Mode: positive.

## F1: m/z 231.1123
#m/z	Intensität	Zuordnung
130.0649	110	C9H8N+
147.0913	143	C9H11N2+ (C4H4O2 lost)
148.0390	283	C8H6NO2+ (C5H9N lost)
148.0754	126	C9H10NO+ (C4H5NO lost)
149.1069	45	C9H13N2+ (C4H2O2 lost)
150.1106	47
151.0724	178
152.0525	76
189.1019	999	C11H13N2O+ (C2H2O lost)
190.0861	74	C11H12NO2+ (C2H3N lost)
190.1053	50
231.1137	478	C13H15N2O2+ (precursor)
Interpretation: C13H15N2O2+; most likely C13H14N2O2 as [M+H]+. No structure assigned. Confidence 0.88. Retention 3.1 min.

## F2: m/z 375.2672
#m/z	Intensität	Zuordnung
95.0853	595	C7H11+
113.0958	495	C7H13O+
163.0722	812
177.0879	248
191.0850	292	C15H11+
193.1006	191	C15H13+
205.1006	200	C16H13+
207.0983	176
217.1005	190	C17H13+
231.1162	999	C18H15+
233.1318	846	C18H17+
249.1270	359	C18H17O+
273.1629	179	C21H21+
375.2672	883	C27H35O+ (precursor)
Interpretation: Tentative composition C27H35O+. Confidence 0.60. Retention 4.2 min.

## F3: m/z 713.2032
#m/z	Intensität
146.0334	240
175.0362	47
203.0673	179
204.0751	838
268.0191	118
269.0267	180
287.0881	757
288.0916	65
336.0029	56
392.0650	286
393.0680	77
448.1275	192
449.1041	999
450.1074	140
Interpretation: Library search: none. No formula scored well. Retention 4.3 min.

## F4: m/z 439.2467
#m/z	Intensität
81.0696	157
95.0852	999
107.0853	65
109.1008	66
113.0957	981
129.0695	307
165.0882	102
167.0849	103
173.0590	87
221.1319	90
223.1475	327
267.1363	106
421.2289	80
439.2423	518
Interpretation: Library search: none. Formula candidates: C27H35O5+, score 0.73. If C27H35O5+: fragments: 223.1475 C17H19+, 221.1319 C17H17+, 173.0590 C11H9O2+, 167.0849 C13H11+, 129.0695 C10H9+, 113.0957 C7H13O+, 109.1008 C8H13+, 107.0853 C8H11+, 95.0852 C7H11+, 81.0696 C6H9+. Retention 4.3 min.

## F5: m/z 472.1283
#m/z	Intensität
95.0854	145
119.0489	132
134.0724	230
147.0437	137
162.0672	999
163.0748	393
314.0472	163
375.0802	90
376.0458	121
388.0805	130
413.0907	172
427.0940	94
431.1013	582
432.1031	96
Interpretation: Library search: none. No formula scored well. By mass alone: 95.0854 C7H11+. Retention 4.7 min.

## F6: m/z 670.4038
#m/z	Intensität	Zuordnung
69.0698	94	C5H9+
81.0697	120	C6H9+
99.0550	144	C4H7N2O+
100.0391	105	C4H6NO2+
107.0853	104	C8H11+
109.1009	83	C8H13+
135.1164	86	C10H15+
146.0596	114	C9H8NO+
215.0810	999	C12H11N2O2+
232.1073	225	C12H14N3O2+
347.1224	169	C17H19N2O6+
364.1496	130	C17H22N3O6+
503.3255	116	C32H43N2O3+
635.3661	223	C37H51N2O7+ (H2O + NH3 lost)
Interpretation: Tentative composition C37H56N3O8+. Confidence 0.59. Retention 5.9 min.

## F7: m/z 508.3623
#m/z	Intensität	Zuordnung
81.0696	532	C6H9+
95.0854	692	C7H11+
107.0852	542	C8H11+
109.1008	520	C8H13+
119.0851	464	C9H11+
121.1009	731	C9H13+
123.1164	351	C9H15+
133.1008	363	C10H13+
135.1167	410	C10H15+
147.1160	369	C11H15+
159.1164	382	C12H15+
161.1318	343	C12H17+
315.2299	543
467.2737	999
Interpretation: Tentative composition C29H50NO6+. Confidence 0.82. Retention 6.0 min.

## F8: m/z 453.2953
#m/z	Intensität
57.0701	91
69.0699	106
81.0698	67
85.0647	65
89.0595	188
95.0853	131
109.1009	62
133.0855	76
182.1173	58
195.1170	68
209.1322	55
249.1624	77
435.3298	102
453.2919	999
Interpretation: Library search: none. Formula candidates: C24H41N2O6+, score 0.23. By mass alone: 133.0855 C6H13O3+, 109.1009 C8H13+, 95.0853 C7H11+, 89.0595 C4H9O2+, 85.0647 C5H9O+, 81.0698 C6H9+, 69.0699 C5H9+, 57.0701 C4H9+. Often a marker: 133.0855 (polyethylene glycol unit), 89.0595 (polyethylene glycol unit); isomers are possible. Retention 7.3 min.

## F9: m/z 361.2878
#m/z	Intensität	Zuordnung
57.0700	130	C4H9+
69.0698	127	C5H9+
71.0854	130	C5H11+
83.0853	135	C6H11+
179.0851	187	C14H11+
181.1007	188	C14H13+
193.1007	515	C15H13+
195.1163	125	C15H15+
207.1163	416	C16H15+
209.1319	126	C16H17+
221.1319	188	C17H17+
235.1474	266	C18H19+
291.2098	184	C22H27+ (C5H10 lost)
361.2876	999	C27H37+ (precursor)
Interpretation: Tentative composition C27H37+. Confidence 0.83. Retention 7.4 min.

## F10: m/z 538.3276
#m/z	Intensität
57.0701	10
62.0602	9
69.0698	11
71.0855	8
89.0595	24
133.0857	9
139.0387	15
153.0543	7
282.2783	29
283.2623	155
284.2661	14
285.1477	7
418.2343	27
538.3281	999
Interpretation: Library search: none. Formula candidates: C29H49NO6P+, score 0.65. If C29H49NO6P+: fragments: 418.2343 C20H37NO6P+, 285.1477 C18H21O3+, 283.2623 C18H35O2+, 282.2783 C18H36NO+, 153.0543 C8H9O3+, 139.0387 C7H7O3+, 71.0855 C5H11+, 69.0698 C5H9+, 62.0602 C2H8NO+, 57.0701 C4H9+. Retention 8.4 min.

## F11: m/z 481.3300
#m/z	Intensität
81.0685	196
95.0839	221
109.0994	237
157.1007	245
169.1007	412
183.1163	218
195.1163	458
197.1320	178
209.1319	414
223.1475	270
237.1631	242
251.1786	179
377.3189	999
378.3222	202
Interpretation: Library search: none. Formula candidates: C31H45O4+, score 0.50. Top candidate: [M+H]+ of C31H44O4. If C31H45O4+: fragment formulas: 377.3189 C28H41+, 251.1786 C19H23+, 237.1631 C18H21+, 223.1475 C17H19+, 209.1319 C16H17+, 197.1320 C15H17+, 195.1163 C15H15+, 183.1163 C14H15+, 169.1007 C13H13+, 157.1007 C12H13+. Retention 8.4 min.

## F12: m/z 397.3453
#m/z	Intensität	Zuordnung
69.0698	553	C5H9+
81.0696	533	C6H9+
95.0852	763	C7H11+
97.1009	490	C7H13+
109.1009	546	C8H13+
131.0851	440	C10H11+
141.0694	490	C11H9+
145.1007	439	C11H13+
157.1007	647	C12H13+
159.1164	518	C12H15+
200.0912	539
379.2976	999
379.3363	774	C28H43+ (H2O lost)
397.3459	898	C28H45O+ (precursor)
Interpretation: Composition C28H45O+; not identified further. Class: Steroids and steroid derivatives. Confidence 1.00. Retention 8.7 min.
Chance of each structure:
  0.30 Ergosterol, CC(C)C(C)C=CC(C)C1CCC2C3=CC=C4CC(O)CCC4(C)C3CCC21C as [M+H]+
  0.05 CC(C)C(C)CCC(C)C1CCC2C3CC=C4CC(O)CC(O)C4(C)C3C(O)CC12C as [M+H-2H2O]+
  0.04 ergosta-7-ene-3beta,5alpha,6beta-triol, CC(C)C(C)CCC(C)C1CCC2C3=CC(O)C4(O)CC(O)CCC4(C)C3CCC21C as [M+H-2H2O]+
  0.61 something else

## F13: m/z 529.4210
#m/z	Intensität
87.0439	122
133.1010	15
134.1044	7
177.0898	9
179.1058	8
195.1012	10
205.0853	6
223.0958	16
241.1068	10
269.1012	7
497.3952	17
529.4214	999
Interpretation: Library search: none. Formula candidates: C29H57N2O6+, score 0.22; C32H58NaO4+, score 0.18. Losses from the precursor: CH4O to 497.3952. By mass alone: 133.1010 C10H13+, 87.0439 C4H7O2+. Retention 9.0 min.

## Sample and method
Source: Alternaria
Acquired on: Q Exactive
This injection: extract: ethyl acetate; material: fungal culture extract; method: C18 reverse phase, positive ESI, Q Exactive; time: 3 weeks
Project: Chemical and Genetic Fungal Diversity
Accession: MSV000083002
